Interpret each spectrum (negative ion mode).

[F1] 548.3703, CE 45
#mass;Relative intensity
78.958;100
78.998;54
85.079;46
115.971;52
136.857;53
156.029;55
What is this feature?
Best ion formula, uncertain: C28H55NO7P-. Another ion of the same compound would help confirm this. Much of the strong signal is not assigned to this ion. Eluted at 82 s.

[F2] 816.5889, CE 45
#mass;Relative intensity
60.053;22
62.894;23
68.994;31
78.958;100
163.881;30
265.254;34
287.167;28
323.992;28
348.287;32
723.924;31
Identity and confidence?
Best ion formula, uncertain: C48H83NO7P-. Eluted at 380 s.

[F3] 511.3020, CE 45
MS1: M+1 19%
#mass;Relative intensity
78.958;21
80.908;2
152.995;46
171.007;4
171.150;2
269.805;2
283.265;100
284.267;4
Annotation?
Tentatively the lipid LPG 18:0 (C24H49O9P, [M-H]-). Confidence 0.60. Eluted at 110 s.
Peak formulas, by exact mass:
283.265: C18H35O2-
152.995: C3H6O5P-

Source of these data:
Organism: Homo sapiens
MS platform: Thermo LTQ XL
Study design: Lipidomic profiling of lung tissue from non-small cell lung cancer patients (adenocarcinoma and squamous cell carcinoma) to find discriminant lipids. Tumor tissue was compared with paired adjacent and distant normal tissue, with discovery and validation sets.
Material: lung tissue
This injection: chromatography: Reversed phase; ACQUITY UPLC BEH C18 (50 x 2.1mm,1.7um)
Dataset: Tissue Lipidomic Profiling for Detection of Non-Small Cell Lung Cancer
